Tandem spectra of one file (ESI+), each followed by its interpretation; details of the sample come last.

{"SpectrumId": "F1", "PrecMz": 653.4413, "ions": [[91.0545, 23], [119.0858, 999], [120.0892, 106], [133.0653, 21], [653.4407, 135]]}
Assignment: Best ion formula, uncertain: C40H61O7+. This ion alone may not settle the call. Eluted at 19.4 min.
Annotated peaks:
- 119.0858 C9H11+
- 653.4407 C40H61O7+ (precursor)

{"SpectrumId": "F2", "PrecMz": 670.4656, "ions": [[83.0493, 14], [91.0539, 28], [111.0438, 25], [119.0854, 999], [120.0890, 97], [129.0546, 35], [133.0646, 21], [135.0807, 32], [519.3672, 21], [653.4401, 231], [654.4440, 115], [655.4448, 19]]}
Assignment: Best ion formula, uncertain: C40H64NO7+. Eluted at 19.4 min.
Annotated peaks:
- 119.0854 C9H11+
- 653.4401 C40H61O7+ (loss of NH3)

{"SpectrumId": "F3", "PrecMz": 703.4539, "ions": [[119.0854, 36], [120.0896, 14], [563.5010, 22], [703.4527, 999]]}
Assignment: Best ion formula, uncertain: C42H64NaO7+. This ion alone may not settle the call. Eluted at 20.2 min.

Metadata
Sample origin: Burkholderia
MS platform: impact
Preparation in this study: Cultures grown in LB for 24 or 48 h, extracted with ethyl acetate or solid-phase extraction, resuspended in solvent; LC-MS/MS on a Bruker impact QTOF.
Time: 24 h
Medium: LB
Strain: Burkholderia cenocepacia J2315
Extract: solid-phase extraction
Title: Burkholderia trimethoprim LB
